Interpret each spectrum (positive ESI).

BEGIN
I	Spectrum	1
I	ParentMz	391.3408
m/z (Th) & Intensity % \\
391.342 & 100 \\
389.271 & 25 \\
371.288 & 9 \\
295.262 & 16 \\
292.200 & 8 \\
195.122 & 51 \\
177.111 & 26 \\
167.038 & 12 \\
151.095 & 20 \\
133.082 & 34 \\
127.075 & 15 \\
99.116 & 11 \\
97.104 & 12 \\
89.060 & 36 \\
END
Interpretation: Likely formula C22H46O5 ([M+H]+, ion C22H47O5+). RT 412 s.
Candidates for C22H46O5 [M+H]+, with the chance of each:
2-[2-[2-(2-tetradecoxyethoxy)ethoxy]ethoxy]ethanol, CCCCCCCCCCCCCCOCCOCCOCCOCCO, p=0.32
something else, p=0.68

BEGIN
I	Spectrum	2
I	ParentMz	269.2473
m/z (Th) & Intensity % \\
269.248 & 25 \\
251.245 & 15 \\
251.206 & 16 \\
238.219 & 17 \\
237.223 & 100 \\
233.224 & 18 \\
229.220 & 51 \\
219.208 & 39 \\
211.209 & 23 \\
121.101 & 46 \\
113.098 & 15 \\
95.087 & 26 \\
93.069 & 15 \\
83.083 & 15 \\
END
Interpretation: Tentatively the lipid FA 16:1 methyl ester (C17H32O2, [M+H]+). Some main peaks are unassigned, so the spectrum may be mixed. RT 413 s.

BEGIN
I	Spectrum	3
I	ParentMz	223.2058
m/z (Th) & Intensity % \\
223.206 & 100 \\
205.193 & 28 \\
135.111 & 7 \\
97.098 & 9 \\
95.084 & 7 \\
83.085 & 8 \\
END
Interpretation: Likely formula C15H26O ([M+H]+, ion C15H27O+). This scan alone may not settle the call. RT 415 s.
Candidates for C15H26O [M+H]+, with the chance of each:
gamma-Eudesmol, CC1=C2CC(C(C)(C)O)CCC2(C)CCC1, p=0.16
Guaiol(-), CC1CCC(C(C)(C)O)CC2=C1CCC2C, p=0.06
Eremoligenol, CC1CCC=C2CCC(C(C)(C)O)CC21C, p=0.05
CC1C=C2CC(C(C)(C)O)CCC2(C)CC1, p=0.04
something else, p=0.69

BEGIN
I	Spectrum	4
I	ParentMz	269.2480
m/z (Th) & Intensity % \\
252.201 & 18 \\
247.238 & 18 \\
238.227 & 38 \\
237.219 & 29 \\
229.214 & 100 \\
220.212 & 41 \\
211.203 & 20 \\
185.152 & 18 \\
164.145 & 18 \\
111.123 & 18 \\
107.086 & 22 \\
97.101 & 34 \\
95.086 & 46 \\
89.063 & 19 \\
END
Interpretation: Tentative composition C17H33O2+. RT 415 s.

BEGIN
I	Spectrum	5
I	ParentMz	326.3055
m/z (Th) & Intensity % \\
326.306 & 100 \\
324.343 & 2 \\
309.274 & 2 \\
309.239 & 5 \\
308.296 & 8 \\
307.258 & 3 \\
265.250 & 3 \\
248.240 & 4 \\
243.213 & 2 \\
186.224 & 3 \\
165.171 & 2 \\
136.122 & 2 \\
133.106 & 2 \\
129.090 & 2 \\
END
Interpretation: The ion is C20H40NO2+. RT 416 s.

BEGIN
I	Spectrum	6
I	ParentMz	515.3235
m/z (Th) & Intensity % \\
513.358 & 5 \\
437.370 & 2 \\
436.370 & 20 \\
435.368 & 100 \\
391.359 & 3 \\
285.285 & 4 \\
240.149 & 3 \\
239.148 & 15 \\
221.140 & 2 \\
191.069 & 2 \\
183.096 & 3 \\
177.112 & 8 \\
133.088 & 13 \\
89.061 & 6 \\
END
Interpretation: [M+H]+ of C24H50O9S; a weak lead is CCCCCCCCCCCCCCOCCOCCOCCOCCOCCOS(=O)(=O)O or something close to it. Likely class: Organic sulfuric acids and derivatives. RT 418 s.
Candidates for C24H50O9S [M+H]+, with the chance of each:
CCCCCCCCCCCCCCOCCOCCOCCOCCOCCOS(=O)(=O)O, p=0.61
something else, p=0.39

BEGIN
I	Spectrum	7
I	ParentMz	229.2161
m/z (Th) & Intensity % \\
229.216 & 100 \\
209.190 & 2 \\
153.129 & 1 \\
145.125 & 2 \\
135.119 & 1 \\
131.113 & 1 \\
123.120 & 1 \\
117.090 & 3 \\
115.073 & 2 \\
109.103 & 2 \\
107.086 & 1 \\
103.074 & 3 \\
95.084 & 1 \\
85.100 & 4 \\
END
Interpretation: Likely formula C14H28O2 ([M+H]+, ion C14H29O2+). RT 419 s.

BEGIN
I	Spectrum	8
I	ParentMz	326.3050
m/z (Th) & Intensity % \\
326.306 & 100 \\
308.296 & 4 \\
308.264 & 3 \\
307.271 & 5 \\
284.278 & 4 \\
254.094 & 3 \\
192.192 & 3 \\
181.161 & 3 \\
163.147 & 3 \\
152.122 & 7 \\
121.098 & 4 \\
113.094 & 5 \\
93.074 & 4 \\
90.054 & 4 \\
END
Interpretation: The ion is C20H40NO2+. RT 419 s.

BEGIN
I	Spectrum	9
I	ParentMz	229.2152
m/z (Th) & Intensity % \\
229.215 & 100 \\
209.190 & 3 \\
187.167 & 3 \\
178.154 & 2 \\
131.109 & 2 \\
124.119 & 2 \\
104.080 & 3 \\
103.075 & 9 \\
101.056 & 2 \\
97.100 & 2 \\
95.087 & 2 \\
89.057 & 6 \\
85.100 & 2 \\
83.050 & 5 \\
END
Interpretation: Likely formula C14H28O2 ([M+H]+, ion C14H29O2+). RT 422 s.

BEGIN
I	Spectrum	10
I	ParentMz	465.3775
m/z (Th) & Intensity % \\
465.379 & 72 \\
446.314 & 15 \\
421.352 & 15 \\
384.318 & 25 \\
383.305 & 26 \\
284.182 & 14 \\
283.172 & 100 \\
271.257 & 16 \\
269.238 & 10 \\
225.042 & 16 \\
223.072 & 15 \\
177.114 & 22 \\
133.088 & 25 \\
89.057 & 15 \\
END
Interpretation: Tentative composition C25H53O7+. Some main peaks are unassigned, so the spectrum may be mixed. RT 424 s.

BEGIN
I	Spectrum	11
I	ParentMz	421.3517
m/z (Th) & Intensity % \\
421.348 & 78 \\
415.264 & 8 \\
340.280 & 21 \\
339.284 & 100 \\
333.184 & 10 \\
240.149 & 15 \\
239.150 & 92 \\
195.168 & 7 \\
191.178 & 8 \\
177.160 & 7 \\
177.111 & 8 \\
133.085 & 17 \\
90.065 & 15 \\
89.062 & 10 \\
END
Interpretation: Tentative composition C23H49O6+. This scan alone may not settle the call. RT 425 s.

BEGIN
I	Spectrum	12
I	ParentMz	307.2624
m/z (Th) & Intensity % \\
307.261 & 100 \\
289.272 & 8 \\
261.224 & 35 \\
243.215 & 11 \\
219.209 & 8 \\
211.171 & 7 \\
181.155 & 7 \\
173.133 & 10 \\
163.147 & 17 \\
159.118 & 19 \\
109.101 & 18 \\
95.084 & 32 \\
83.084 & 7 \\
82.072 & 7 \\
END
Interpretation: The ion is C20H35O2+. RT 426 s.

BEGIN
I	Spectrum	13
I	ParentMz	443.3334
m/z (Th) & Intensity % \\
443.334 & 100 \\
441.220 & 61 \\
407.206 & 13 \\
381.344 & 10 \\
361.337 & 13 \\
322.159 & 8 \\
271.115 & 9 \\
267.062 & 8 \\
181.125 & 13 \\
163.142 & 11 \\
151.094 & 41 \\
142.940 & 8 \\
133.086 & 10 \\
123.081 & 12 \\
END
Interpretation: The ion is C23H48NaO6+. Another ion of the same compound would help confirm this. RT 426 s.

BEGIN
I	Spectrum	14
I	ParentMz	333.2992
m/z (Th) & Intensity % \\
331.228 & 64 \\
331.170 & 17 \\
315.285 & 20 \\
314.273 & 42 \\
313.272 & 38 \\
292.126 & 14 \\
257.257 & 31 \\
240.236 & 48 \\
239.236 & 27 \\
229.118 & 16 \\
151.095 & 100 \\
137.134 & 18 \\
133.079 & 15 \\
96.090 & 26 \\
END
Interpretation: Likely formula C19H40O4 ([M+H]+, ion C19H41O4+). RT 427 s.

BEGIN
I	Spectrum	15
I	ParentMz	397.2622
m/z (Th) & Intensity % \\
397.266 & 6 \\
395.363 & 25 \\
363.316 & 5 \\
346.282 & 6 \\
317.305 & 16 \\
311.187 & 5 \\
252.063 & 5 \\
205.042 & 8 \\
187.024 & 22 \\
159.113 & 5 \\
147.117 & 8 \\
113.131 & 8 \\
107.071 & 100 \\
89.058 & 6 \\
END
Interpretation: Tentative composition C19H41O6S+. This scan alone may not settle the call. RT 428 s.
Candidates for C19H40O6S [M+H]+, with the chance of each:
CCCCCCCCCCCC(CCS(=O)(=O)O)COCCOCCO, p=0.11
something else, p=0.89

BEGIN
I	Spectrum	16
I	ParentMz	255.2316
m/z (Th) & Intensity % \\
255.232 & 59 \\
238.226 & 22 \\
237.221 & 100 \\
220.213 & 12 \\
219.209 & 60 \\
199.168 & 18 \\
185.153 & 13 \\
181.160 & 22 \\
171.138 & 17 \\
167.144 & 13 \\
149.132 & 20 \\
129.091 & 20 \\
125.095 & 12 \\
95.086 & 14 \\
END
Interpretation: Likely the lipid FA 16:1 (C16H30O2, [M+H]+). RT 428 s.

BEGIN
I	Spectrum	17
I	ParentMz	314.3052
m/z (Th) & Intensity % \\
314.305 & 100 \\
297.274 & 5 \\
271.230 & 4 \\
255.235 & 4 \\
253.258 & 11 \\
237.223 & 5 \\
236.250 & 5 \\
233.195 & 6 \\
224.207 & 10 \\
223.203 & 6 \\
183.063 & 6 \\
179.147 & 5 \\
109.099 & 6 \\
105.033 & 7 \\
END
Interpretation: Tentative composition C19H40NO2+. RT 429 s.

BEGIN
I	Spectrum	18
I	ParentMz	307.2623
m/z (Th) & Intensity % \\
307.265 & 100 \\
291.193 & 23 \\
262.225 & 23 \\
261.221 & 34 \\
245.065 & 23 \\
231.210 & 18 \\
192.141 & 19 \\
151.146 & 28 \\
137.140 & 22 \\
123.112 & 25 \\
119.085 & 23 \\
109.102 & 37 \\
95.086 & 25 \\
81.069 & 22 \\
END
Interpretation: Likely formula C20H34O2 ([M+H]+, ion C20H35O2+). RT 429 s.

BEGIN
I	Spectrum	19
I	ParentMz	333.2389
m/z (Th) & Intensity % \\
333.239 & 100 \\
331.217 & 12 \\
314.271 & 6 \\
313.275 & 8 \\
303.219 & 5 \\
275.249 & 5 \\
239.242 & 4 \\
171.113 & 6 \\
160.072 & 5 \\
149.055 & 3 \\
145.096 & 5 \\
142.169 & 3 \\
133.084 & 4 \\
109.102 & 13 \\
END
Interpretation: Tentative composition C19H34NaO3+. Another ion of the same compound would help confirm this. RT 429 s.

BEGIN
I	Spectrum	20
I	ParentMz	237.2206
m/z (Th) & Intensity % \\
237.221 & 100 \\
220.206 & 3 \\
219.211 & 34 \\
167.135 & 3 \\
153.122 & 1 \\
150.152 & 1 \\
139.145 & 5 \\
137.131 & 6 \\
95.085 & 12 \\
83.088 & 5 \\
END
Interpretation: Likely formula C16H28O ([M+H]+, ion C16H29O+). RT 430 s.
Candidates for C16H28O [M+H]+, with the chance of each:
Isobornyl cyclohexanol, CC1C2CC(CC2C2CCCC(O)C2)C1(C)C, p=0.21
something else, p=0.79

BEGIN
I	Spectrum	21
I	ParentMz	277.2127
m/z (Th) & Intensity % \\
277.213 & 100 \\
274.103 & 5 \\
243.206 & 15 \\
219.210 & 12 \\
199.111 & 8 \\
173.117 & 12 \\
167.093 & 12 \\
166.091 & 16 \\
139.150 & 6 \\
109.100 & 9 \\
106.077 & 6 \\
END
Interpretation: The ion is C16H30NaO2+. Another ion of the same compound would help confirm this. RT 430 s.

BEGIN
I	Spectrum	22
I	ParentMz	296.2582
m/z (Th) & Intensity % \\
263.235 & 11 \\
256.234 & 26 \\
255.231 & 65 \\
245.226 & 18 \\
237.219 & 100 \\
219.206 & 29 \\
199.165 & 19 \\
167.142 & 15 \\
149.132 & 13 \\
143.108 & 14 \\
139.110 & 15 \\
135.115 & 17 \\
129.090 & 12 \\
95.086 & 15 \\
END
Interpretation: Tentative composition C18H34NO2+. This scan alone may not settle the call. Some main peaks are unassigned, so the spectrum may be mixed. RT 430 s.

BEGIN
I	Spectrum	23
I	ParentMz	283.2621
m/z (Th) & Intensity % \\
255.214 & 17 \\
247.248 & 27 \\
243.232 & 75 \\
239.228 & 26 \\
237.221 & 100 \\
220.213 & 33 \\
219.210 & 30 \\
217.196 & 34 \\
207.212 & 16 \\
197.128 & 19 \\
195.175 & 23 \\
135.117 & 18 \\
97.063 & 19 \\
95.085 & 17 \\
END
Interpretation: Ranked ion formulas (unconfirmed): C18H35O2+, score 0.53. If right, neutral C18H34O2, [M+H]+. Neutral losses: C2H6O to 237.221. By mass alone: 95.085 C7H11+. RT 430 s.

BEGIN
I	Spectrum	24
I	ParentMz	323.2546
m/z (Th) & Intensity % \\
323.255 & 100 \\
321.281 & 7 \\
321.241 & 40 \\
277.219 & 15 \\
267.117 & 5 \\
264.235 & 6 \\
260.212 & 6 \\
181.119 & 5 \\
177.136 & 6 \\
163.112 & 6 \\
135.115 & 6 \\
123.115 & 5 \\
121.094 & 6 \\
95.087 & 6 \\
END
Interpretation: The ion is C20H35O3+. This scan alone may not settle the call. RT 430 s.

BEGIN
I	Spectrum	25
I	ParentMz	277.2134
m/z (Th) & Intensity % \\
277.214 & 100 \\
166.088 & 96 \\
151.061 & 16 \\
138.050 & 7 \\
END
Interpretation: Tentative composition C16H30NaO2+. RT 432 s.

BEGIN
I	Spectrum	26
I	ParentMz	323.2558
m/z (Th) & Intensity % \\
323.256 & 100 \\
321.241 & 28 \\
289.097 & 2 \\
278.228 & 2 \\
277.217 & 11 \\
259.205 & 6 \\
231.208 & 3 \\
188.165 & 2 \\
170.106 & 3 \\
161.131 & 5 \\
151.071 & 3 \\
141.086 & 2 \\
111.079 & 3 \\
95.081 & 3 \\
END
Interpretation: Tentative composition C20H35O3+. This scan alone may not settle the call. RT 432 s.

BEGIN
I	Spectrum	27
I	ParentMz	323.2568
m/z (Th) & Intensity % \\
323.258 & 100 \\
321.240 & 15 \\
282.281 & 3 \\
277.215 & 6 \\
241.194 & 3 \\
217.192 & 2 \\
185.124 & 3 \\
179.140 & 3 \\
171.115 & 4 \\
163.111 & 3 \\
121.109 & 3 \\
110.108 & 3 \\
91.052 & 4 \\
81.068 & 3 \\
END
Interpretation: Tentative composition C20H35O3+. RT 433 s.

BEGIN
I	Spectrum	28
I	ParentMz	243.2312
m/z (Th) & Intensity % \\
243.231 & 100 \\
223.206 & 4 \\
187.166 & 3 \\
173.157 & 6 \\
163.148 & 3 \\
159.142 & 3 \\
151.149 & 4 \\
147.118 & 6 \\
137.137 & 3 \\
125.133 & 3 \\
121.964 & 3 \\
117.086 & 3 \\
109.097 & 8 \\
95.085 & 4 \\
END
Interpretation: Tentative composition C15H31O2+. RT 435 s.

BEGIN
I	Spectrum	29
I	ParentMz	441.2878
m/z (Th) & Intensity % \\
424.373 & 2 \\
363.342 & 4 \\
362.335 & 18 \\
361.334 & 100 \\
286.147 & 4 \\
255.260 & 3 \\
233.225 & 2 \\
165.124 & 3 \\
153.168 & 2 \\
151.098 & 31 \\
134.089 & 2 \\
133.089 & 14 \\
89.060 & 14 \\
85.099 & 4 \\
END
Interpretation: Tentative composition C21H45O7S+. This scan alone may not settle the call. RT 435 s.

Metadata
Sample origin: Homo sapiens
Acquired on: maXis
Preparation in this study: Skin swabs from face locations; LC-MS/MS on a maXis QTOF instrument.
Run details: time: day 14, 0 hours after use; material: facial skin swab; treatment: Colgate facial cleanser
Study: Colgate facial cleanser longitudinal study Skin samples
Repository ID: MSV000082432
